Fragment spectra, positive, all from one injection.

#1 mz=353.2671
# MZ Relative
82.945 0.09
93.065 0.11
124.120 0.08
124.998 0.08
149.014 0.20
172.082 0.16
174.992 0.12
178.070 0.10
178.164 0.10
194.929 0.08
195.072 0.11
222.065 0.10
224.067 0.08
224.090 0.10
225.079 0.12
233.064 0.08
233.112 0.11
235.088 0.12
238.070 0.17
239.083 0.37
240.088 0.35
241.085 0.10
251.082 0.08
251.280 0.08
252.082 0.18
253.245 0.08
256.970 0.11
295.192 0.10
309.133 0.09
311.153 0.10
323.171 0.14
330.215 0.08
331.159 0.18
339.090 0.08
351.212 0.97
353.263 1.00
Ion formula probably C19H38NaO4+. Another ion of the same compound would help confirm this. Much of the strong signal is not assigned to this ion. Retention time: 406 s.

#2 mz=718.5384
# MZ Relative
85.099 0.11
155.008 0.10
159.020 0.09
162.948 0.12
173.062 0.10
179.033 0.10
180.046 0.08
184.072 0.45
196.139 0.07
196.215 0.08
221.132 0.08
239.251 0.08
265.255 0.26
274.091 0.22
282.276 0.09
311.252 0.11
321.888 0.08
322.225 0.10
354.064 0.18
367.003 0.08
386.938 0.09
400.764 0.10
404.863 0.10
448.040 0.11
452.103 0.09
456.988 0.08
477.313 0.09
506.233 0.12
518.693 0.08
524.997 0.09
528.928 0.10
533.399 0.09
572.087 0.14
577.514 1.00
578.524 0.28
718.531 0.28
Composition C39H77NO8P+; not identified further. Retention time: 453 s.

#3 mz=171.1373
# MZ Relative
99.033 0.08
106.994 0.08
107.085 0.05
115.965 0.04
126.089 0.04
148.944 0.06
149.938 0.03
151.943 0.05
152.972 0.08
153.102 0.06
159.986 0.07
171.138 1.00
Ion formula probably C10H19O2+. A better scan would help confirm this. Retention time: 442 s.

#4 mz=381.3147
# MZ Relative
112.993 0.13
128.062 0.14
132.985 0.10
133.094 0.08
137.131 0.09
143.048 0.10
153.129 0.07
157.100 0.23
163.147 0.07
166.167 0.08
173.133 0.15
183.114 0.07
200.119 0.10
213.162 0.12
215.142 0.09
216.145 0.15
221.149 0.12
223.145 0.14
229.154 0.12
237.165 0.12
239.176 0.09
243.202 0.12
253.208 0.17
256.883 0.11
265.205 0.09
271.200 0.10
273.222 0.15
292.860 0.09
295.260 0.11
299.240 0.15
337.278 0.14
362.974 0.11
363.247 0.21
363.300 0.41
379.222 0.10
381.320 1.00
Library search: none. No formula scored well. Low-mass fragments fit 163.147 C12H19+, 157.100 C12H13+. Retention time: 443 s.

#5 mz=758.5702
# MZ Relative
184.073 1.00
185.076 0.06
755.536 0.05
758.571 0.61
Likely the lipid PC 34:2 (C42H80NO8P, [M+H]+). A better scan would help confirm this. Retention time: 522 s.
Assigned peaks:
- 184.073: C5H15NO4P+
- 758.571: C42H81NO8P+ precursor

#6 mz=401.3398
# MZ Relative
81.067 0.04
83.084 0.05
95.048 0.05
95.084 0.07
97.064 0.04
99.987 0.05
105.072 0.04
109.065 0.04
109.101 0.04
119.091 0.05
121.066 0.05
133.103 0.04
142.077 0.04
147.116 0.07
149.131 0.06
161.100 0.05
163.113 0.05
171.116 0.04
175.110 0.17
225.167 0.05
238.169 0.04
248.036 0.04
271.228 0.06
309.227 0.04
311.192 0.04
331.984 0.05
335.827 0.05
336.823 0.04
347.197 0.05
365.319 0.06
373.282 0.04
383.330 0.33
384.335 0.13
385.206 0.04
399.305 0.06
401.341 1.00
Ion formula probably C27H45O2+. Retention time: 489 s.

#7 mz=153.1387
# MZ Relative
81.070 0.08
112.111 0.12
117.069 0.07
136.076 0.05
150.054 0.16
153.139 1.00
Ion formula probably C9H17N2+. Retention time: 437 s.

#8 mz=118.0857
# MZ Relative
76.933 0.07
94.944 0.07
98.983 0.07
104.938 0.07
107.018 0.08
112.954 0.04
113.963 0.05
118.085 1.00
Ion formula probably C5H12NO2+. This spectrum alone may not be enough to confirm it. Retention time: 418 s.

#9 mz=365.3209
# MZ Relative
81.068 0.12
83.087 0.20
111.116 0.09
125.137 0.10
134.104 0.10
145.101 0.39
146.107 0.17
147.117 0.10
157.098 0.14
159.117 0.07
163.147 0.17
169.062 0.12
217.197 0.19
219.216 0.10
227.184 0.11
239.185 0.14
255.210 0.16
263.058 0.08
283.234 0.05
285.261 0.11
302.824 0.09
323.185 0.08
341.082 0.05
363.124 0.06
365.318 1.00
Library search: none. No formula scored well. Low-mass fragments fit 163.147 C12H19+, 159.117 C12H15+, 147.117 C11H15+, 145.101 C11H13+, 111.116 C8H15+. Retention time: 438 s.

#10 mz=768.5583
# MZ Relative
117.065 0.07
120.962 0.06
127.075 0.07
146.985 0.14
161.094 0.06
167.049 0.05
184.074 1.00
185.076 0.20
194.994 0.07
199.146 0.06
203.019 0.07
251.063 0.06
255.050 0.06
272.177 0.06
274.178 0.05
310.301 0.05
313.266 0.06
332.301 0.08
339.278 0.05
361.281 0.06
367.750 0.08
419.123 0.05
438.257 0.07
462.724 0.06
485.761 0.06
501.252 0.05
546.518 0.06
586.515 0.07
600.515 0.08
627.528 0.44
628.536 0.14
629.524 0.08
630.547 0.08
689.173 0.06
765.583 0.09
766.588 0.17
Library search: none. No formula scored well. Low-mass fragments fit 127.075 C7H11O2+, 117.065 C4H9N2O2+. Retention time: 555 s.

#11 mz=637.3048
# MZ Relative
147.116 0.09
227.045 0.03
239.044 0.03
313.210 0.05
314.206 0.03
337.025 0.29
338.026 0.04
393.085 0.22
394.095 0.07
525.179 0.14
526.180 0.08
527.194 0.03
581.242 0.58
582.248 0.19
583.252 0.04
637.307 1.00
Ion formula probably C33H51O8P2+. Retention time: 465 s.
Chance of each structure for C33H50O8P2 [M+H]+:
- CC(C)(C)c1ccc(OP2(=O)OCC3(CO2)COP(=O)(Oc2ccc(C(C)(C)C)cc2C(C)(C)C)OC3)c(C(C)(C)C)c1, p=0.28
- something else, p=0.72
Assigned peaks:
- 147.116: C11H15+
- 227.045: C10H12O4P+
- 337.025: C18H10O5P+
- 393.085: C15H23O8P2+
- 525.179: C25H35O8P2+ loss of C8H16
- 527.194: C25H37O8P2+ loss of C8H14
- 581.242: C29H43O8P2+ loss of C4H8
- 637.307: C33H51O8P2+ precursor

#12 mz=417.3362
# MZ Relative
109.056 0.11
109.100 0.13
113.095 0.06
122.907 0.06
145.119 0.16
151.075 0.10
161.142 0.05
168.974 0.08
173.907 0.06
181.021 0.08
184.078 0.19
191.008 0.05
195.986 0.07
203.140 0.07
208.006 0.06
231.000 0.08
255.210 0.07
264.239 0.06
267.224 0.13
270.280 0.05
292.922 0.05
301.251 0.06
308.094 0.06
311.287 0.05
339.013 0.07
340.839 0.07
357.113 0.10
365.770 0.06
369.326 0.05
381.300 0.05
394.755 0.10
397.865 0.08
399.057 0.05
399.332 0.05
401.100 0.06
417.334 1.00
Ion formula probably C27H45O3+. Retention time: 332 s.

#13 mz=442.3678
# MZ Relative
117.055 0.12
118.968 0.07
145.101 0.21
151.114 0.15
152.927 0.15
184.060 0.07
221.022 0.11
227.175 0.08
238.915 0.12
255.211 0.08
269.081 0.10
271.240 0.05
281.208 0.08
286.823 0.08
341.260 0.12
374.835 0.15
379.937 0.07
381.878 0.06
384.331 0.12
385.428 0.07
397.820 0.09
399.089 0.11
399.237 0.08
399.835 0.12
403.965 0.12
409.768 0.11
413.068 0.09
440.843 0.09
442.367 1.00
Ion formula probably C29H48NO2+. Much of the strong signal is not assigned to this ion. Retention time: 453 s.

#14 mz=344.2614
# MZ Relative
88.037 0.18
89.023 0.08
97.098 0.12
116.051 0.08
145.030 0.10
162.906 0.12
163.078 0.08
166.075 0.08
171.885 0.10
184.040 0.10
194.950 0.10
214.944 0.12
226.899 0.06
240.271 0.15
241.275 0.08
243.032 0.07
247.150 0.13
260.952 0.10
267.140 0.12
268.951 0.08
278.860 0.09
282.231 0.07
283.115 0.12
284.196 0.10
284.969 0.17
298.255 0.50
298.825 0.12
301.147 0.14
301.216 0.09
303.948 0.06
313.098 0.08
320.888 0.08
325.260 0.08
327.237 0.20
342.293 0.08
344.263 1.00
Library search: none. No formula scored well. Mass differences fit CH2O2 to 298.255. Low-mass fragments fit 89.023 C3H5O3+. Retention time: 338 s.

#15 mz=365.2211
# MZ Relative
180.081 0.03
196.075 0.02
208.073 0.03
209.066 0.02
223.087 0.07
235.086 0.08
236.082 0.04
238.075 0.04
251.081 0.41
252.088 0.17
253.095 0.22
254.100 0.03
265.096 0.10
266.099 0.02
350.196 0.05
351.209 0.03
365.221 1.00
[M+H]+ of C23H28N2O2; a weak lead is 1-(methylamino)-4-(octylamino)anthracene-9,10-dione, CCCCCCCCNc1ccc(NC)c2c1C(=O)c1ccccc1C2=O or something close to it. Likely class: Anthracenes. Retention time: 484 s.
Chance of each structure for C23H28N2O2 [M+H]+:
- 1-(methylamino)-4-(octylamino)anthracene-9,10-dione, CCCCCCCCNc1ccc(NC)c2c1C(=O)c1ccccc1C2=O, p=0.28
- 1-(2-ethylhexylamino)-4-(methylamino)anthracene-9,10-dione, CCCCC(CC)CNc1ccc(NC)c2c1C(=O)c1ccccc1C2=O, p=0.20
- something else, p=0.52
Assigned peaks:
- 180.081: C13H10N+ loss of C10H19NO2
- 196.075: C13H10NO+ loss of C10H19NO
- 235.086: C15H11N2O+ loss of C8H18O
- 251.081: C15H11N2O2+ loss of C8H18
- 252.088: C15H12N2O2+•
- 253.095: C15H13N2O2+ loss of C8H16
- 265.096: C16H13N2O2+ loss of C7H16
- 350.196: C22H26N2O2+•
- 365.221: C23H29N2O2+ precursor

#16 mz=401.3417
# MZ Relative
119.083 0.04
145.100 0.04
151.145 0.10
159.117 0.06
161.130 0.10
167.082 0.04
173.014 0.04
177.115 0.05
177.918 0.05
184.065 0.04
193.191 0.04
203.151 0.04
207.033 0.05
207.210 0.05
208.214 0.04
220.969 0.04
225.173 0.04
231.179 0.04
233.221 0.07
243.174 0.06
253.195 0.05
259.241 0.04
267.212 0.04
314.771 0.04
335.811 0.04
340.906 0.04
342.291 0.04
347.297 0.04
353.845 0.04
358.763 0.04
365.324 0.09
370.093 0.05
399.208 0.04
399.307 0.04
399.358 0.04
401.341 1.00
Ion formula probably C27H45O2+. Retention time: 523 s.

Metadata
Organism or sample type: Mus musculus
Acquired on: Bruker impact HD (Q-TOF)
Study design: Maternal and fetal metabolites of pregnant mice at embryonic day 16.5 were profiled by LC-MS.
Sample: time: embryonic day 16.5
Dataset: Maternal and fetal metabolites GF/SPF E16.5 (mouse)
